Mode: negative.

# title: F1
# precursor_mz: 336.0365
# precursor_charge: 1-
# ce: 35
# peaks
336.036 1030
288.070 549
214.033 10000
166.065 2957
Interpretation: Formula candidates: C15H14NO4S2-, score 0.29. Observed at 2.4 min.

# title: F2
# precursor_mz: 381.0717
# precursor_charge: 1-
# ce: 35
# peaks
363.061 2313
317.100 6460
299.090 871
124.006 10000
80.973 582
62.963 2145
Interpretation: Precursor loses H2O to 363.061. Formula candidates: C13H18ClN2O9-, score 0.11. Observed at 7.3 min.

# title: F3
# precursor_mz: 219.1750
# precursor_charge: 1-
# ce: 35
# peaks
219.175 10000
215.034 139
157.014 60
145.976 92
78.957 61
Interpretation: Ion formula probably C15H23O-. Observed at 12.3 min.

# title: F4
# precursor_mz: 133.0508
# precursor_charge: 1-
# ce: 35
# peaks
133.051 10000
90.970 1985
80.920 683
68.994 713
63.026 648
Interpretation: The ion is C5H9O4-. Observed at 16.2 min.

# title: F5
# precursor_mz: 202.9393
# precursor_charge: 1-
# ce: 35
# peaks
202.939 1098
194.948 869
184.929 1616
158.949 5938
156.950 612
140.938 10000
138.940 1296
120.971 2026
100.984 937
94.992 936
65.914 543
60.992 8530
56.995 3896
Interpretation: Likely inorganic or metal-containing ion. Observed at 16.5 min.

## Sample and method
Organism or sample type: Mus musculus
Acquired on: Thermo Q Exactive Orbitrap
Sample metadata: health: diabetic pregnancy (hyperglycemic); treatment: 13C-glucose infusion of dam for 3 hours; time: embryonic day 12; material: fetal heart; genotype: Akita diabetic dam; chromatography: HILIC; SeQuant ZIC-HILIC (150 x 2.1mm,5um)
Study: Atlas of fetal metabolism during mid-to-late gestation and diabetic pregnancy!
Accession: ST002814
